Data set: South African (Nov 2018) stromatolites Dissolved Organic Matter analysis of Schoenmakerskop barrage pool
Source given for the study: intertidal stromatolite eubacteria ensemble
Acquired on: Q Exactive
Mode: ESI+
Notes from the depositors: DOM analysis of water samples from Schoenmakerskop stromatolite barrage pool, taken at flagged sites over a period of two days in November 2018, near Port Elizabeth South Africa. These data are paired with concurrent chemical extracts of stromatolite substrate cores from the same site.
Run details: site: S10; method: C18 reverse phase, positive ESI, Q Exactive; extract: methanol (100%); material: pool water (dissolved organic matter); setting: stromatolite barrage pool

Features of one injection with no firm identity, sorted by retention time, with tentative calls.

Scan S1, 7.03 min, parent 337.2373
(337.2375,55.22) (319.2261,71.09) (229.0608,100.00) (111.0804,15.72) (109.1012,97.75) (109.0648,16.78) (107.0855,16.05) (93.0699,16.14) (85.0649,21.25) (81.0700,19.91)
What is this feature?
Ion formula C20H33O4+; adduct and structure open.
Assigned peaks: 81.0700 = C6H9+; 85.0649 = C5H9O+; 93.0699 = C7H9+; 107.0855 = C8H11+; 109.0648 = C7H9O+; 109.1012 = C8H13+; 111.0804 = C7H11O+; 319.2261 = C20H31O3+ loss of H2O; 337.2375 = C20H33O4+ precursor

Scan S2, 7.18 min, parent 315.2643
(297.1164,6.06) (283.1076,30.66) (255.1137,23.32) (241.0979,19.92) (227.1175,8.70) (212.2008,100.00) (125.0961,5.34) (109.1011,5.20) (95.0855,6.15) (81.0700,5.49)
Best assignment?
C17H35N2O3+; most likely C17H34N2O3 as [M+H]+. No structure assigned.
Chance of each structure for C17H34N2O3 [M+H]+: 2-[3-(decanoylamino)propyl-dimethylazaniumyl]acetate, CCCCCCCCCC(=O)NCCC[N+](C)(C)CC(=O)[O-] (0.30); other (0.70)
Assigned peaks: 81.0700 = C6H9+; 95.0855 = C7H11+; 109.1011 = C8H13+; 125.0961 = C8H13O+ loss of C9H22N2O2; 212.2008 = C13H26NO+ loss of C4H9NO2

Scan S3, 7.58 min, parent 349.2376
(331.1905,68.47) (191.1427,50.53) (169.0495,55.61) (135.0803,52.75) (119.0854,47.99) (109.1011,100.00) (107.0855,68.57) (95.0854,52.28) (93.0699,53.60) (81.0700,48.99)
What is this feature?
C21H33O4+; most likely C21H32O4 as [M+H]+. No structure assigned.
Chance of each structure for C21H32O4 [M+H]+: Protomycinolide IV, CCC1OC(=O)C=CC(C)C(O)C(C)CC(C)C(=O)C=CC=CC1C (0.07); COC1CCC(C)=CC2OC(=O)C(C)=C2CCC(C)=CCCC1(C)O (0.04); other (0.89)
Assigned peaks: 81.0700 = C6H9+; 93.0699 = C7H9+; 95.0854 = C7H11+; 107.0855 = C8H11+; 109.1011 = C8H13+; 119.0854 = C9H11+; 135.0803 = C9H11O+; 169.0495 = C8H9O4+ loss of C13H24; 191.1427 = C13H19O+ loss of C8H14O3
